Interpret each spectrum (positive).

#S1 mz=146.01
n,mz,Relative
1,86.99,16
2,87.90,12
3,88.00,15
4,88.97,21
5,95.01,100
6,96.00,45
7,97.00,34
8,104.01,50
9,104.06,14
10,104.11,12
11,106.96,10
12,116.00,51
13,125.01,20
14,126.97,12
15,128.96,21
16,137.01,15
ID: Reads as inorganic or metal-containing ion. A better scan would help confirm this. Confidence 0.58. tR 3.2 min.

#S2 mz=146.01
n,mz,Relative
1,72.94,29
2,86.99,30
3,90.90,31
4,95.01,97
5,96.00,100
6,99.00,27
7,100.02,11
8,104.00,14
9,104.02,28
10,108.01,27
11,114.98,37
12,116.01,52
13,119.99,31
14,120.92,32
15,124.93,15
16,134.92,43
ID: Reads as inorganic or metal-containing ion. A better scan would help confirm this. Confidence 0.66. tR 3.2 min.

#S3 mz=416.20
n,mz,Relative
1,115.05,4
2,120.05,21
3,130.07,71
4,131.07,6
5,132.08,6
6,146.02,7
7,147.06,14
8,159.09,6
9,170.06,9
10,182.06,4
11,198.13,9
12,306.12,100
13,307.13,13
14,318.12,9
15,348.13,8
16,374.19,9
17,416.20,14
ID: [M+H]+ of C25H25N3O3; best candidate, uncertain: Aszonalenin A, C=CC(C)(C)C12CC3C(O)=Nc4ccccc4C(=O)N3C1N(C(C)=O)c1ccccc12. Confidence 0.70. tR 3.3 min.
Candidates for C25H25N3O3 [M+H]+, with the chance of each: Aszonalenin A, C=CC(C)(C)C12CC3C(O)=Nc4ccccc4C(=O)N3C1N(C(C)=O)c1ccccc12: 70%; something else: 30%

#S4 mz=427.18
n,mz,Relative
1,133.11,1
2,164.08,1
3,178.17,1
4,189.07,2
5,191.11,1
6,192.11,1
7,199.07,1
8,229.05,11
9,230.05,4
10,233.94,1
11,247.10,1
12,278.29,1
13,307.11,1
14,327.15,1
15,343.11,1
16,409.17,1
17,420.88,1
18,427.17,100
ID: Ion formula probably C24H27O7+. A better scan would help confirm this. Confidence 0.87. tR 3.3 min.

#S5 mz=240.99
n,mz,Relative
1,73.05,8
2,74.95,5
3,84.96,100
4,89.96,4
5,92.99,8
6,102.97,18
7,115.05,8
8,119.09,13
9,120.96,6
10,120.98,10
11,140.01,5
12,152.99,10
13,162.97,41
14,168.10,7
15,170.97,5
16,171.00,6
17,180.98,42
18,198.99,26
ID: Reads as inorganic or metal-containing ion. Confidence 0.80. tR 3.5 min.

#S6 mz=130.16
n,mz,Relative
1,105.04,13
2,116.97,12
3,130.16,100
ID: Ion formula probably C8H20N+. tR 5.3 min.

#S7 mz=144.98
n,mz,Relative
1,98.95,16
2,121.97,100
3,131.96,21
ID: Reads as iron adduct ion (FeC3H7NO2+). A better scan would help confirm this. Confidence 0.90. tR 5.6 min.

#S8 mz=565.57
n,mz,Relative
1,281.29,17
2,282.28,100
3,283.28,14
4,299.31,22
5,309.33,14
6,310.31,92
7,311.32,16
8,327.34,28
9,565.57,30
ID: [M+H]+ of C36H72N2O2; probably N-[2-(hexadecanoylamino)ethyl]octadecanamide, CCCCCCCCCCCCCCCCCC(=O)NCCNC(=O)CCCCCCCCCCCCCCC or a near isomer. Confidence 0.73. tR 5.8 min.
Candidates for C36H72N2O2 [M+H]+, with the chance of each: N-[2-(hexadecanoylamino)ethyl]octadecanamide, CCCCCCCCCCCCCCCCCC(=O)NCCNC(=O)CCCCCCCCCCCCCCC: 73%; something else: 27%

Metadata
Acquired on: Maxis II HD Bruker q-TOF
This injection: run type: standard
Study: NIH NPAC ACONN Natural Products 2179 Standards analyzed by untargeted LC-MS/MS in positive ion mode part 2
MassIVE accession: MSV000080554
